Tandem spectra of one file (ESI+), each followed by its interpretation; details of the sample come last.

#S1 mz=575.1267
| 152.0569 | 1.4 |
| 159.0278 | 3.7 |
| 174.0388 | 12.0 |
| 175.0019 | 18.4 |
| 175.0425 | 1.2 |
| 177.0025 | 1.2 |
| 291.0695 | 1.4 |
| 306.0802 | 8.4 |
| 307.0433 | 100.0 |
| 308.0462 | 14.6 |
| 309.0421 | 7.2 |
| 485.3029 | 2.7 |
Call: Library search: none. Formula: undetermined. tR 0.5 min.

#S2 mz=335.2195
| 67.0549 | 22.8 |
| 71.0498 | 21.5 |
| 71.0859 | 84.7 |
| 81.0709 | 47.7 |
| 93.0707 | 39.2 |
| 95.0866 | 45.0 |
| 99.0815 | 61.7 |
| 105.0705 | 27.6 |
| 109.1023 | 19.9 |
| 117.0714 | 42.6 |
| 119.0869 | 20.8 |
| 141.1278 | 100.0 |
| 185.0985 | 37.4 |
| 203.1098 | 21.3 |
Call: Ion formula probably C20H31O4+. tR 3.2 min.

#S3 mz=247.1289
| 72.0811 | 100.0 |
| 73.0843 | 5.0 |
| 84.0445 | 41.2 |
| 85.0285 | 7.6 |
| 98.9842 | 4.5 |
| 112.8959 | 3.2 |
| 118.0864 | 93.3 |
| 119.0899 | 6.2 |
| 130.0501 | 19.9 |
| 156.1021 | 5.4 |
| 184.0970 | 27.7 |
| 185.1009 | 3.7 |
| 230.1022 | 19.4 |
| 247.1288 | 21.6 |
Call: Tentatively gamma-glutamylvaline, CC(C)C(NC(=O)CCC(N)C(=O)O)C(=O)O (C10H18N2O5, [M+H]+). Class: Carboxylic acids and derivatives. tR 0.6 min.
Structure candidates for C10H18N2O5 [M+H]+, most likely first: gamma-glutamylvaline, CC(C)C(NC(=O)CCC(N)C(=O)O)C(=O)O 0.70; 2-amino-5-[[(1S)-1-carboxybutyl]amino]-5-oxopentanoic acid, CCCC(NC(=O)CCC(N)C(=O)O)C(=O)O 0.04; not listed 0.26

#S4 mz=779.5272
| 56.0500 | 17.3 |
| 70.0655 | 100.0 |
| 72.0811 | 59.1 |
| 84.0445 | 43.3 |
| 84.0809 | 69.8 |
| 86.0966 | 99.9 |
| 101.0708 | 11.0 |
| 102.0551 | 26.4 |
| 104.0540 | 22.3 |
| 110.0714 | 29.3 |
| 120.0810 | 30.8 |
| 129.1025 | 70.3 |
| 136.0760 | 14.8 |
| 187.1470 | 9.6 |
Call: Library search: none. Formula: undetermined. By mass alone: 120.0810 C8H10N+, 102.0551 C4H8NO2+, 86.0966 C5H12N+, 84.0809 C5H10N+, 84.0445 C4H6NO+, 72.0811 C4H10N+, 70.0655 C4H8N+, 56.0500 C3H6N+. Possible markers: 120.0810 (phenylalanine immonium), 86.0966 (leucine or isoleucine immonium), 84.0809 (lysine or pipecolate immonium). tR 3.3 min.

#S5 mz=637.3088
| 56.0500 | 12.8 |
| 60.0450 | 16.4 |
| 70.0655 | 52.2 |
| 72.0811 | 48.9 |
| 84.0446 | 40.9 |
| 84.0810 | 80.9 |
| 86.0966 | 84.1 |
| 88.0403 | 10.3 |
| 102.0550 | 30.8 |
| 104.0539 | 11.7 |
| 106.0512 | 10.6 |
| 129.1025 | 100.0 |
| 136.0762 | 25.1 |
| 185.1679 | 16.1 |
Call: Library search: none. Formula: undetermined. By mass alone: 102.0550 C4H8NO2+, 86.0966 C5H12N+, 84.0810 C5H10N+, 84.0446 C4H6NO+, 72.0811 C4H10N+, 70.0655 C4H8N+, 60.0450 C2H6NO+, 56.0500 C3H6N+. Possible markers: 86.0966 (leucine or isoleucine immonium), 84.0810 (lysine or pipecolate immonium), 84.0446 (glutamate or glutamine fragment). tR 2.3 min.

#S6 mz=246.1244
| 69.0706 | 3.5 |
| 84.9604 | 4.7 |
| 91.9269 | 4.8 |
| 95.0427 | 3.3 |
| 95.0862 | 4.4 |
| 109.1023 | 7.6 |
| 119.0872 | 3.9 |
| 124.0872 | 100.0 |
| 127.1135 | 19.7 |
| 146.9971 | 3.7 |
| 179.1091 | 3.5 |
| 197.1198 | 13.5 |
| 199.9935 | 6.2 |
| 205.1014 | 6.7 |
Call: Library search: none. Formula candidates: C13H16N3O2+ (score 0.21, explains 38%). By mass alone: 109.1023 C8H13+. tR 3.5 min.

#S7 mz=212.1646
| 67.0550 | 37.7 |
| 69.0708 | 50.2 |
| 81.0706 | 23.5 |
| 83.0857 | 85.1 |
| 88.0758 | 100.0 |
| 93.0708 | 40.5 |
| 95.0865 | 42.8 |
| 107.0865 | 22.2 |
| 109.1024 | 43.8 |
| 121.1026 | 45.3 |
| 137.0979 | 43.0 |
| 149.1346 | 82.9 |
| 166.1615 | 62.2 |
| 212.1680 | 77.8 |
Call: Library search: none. Formula: undetermined. By mass alone: 109.1024 C8H13+, 95.0865 C7H11+, 93.0708 C7H9+, 88.0758 C4H10NO+, 83.0857 C6H11+, 81.0706 C6H9+, 69.0708 C5H9+, 67.0550 C5H7+. tR 3.5 min.

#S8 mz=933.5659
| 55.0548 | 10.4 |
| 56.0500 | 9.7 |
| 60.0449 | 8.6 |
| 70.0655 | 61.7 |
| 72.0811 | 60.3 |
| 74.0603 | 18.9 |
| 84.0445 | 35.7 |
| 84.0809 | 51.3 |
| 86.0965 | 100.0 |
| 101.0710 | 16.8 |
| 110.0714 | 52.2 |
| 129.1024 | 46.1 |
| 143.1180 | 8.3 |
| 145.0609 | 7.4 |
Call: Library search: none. Formula: undetermined. By mass alone: 101.0710 C4H9N2O+, 86.0965 C5H12N+, 84.0809 C5H10N+, 84.0445 C4H6NO+, 74.0603 C3H8NO+, 72.0811 C4H10N+, 70.0655 C4H8N+, 55.0548 C4H7+. Possible markers: 86.0965 (leucine or isoleucine immonium), 84.0809 (lysine or pipecolate immonium), 84.0445 (glutamate or glutamine fragment). tR 2.9 min.

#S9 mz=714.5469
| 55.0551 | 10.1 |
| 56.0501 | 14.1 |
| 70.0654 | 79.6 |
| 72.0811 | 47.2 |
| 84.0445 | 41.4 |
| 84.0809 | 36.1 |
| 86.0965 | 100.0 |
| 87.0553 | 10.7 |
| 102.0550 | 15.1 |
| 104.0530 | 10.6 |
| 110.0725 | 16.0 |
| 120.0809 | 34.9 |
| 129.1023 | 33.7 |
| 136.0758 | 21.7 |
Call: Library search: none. Formula: undetermined. By mass alone: 120.0809 C8H10N+, 102.0550 C4H8NO2+, 86.0965 C5H12N+, 84.0809 C5H10N+, 84.0445 C4H6NO+, 72.0811 C4H10N+, 70.0654 C4H8N+, 56.0501 C3H6N+. Possible markers: 120.0809 (phenylalanine immonium), 86.0965 (leucine or isoleucine immonium), 84.0809 (lysine or pipecolate immonium). tR 4.2 min.

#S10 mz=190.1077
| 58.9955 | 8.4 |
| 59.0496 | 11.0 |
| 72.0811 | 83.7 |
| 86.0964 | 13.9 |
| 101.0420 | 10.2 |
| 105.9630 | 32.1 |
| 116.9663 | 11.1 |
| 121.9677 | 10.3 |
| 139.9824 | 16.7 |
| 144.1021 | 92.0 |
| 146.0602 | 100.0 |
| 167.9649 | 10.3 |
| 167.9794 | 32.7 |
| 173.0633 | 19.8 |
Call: Ion formula C8H16NO4+; adduct and structure open. Much of the strong signal is not assigned to this ion. tR 1.6 min.

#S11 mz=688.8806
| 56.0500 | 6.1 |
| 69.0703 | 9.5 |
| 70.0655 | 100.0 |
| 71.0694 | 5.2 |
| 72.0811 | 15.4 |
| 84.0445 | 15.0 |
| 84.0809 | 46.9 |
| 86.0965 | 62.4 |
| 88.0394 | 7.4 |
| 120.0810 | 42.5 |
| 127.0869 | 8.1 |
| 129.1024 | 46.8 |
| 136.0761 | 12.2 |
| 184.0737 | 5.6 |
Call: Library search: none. Formula: undetermined. By mass alone: 120.0810 C8H10N+, 88.0394 C3H6NO2+, 86.0965 C5H12N+, 84.0809 C5H10N+, 84.0445 C4H6NO+, 72.0811 C4H10N+, 70.0655 C4H8N+, 69.0703 C5H9+. Possible markers: 120.0810 (phenylalanine immonium), 84.0809 (lysine or pipecolate immonium), 70.0655 (proline immonium). tR 3.2 min.

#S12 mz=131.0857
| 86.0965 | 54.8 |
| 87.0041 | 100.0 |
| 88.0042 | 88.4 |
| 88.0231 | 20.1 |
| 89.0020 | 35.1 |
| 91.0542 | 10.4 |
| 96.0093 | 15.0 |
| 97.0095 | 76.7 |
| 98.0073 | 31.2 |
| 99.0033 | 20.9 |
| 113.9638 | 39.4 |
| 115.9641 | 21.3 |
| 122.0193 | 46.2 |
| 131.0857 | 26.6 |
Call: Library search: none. Formula: undetermined. By mass alone: 91.0542 C7H7+. tR 4.3 min.

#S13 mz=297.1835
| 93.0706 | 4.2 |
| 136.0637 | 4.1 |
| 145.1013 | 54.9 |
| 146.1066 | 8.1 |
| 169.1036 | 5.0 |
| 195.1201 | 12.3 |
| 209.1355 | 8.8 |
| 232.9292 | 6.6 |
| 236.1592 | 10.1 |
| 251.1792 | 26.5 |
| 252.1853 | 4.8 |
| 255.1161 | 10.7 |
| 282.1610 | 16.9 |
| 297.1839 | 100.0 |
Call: Ion formula probably C20H25O2+. This ion alone may not settle the call. tR 3.9 min.

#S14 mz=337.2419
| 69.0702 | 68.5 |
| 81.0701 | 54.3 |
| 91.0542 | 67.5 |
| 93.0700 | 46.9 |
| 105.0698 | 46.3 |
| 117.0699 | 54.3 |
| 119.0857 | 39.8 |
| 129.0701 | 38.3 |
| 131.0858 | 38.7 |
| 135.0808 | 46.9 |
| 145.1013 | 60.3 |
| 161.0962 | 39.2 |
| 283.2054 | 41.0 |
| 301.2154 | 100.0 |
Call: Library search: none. Formula: undetermined. By mass alone: 145.1013 C11H13+, 119.0857 C9H11+, 117.0699 C9H9+, 105.0698 C8H9+, 93.0700 C7H9+, 91.0542 C7H7+, 81.0701 C6H9+, 69.0702 C5H9+. Possible markers: 91.0542 (benzyl or tropylium). tR 4.5 min.

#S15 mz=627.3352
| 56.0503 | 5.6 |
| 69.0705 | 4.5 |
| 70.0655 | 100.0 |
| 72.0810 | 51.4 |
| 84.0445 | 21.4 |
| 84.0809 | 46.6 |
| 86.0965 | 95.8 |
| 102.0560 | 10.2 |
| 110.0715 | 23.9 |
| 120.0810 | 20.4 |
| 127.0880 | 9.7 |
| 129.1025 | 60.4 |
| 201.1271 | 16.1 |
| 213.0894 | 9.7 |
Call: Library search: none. Formula: undetermined. By mass alone: 120.0810 C8H10N+, 102.0560 C4H8NO2+, 86.0965 C5H12N+, 84.0809 C5H10N+, 84.0445 C4H6NO+, 72.0810 C4H10N+, 70.0655 C4H8N+, 56.0503 C3H6N+. Possible markers: 120.0810 (phenylalanine immonium), 86.0965 (leucine or isoleucine immonium), 84.0809 (lysine or pipecolate immonium). tR 2.8 min.

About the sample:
Sample origin: Mus musculus
Instrument: Q-Exactive
Preparation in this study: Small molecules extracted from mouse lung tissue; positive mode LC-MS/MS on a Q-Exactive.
Material: lung tissue
Genotype: LDLR knockout
Medium: high-fat diet
Method: positive mode LC-MS/MS, Q-Exactive
Title: Mouse Lung Tissue Extract
